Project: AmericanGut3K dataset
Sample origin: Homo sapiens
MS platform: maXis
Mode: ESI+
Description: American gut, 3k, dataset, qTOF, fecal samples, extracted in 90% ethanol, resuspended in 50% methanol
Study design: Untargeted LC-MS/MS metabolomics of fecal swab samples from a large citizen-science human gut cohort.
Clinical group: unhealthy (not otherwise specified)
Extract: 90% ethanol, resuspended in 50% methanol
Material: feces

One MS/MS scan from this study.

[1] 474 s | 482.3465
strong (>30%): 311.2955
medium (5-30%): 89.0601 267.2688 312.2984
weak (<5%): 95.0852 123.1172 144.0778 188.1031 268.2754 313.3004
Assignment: Tentative composition C27H48NO6+. The call may need more than this one scan. Confidence 0.56.
Fragment ions: 311.2955: C20H39O2+; 267.2688: C18H35O+; 123.1172: C9H15+
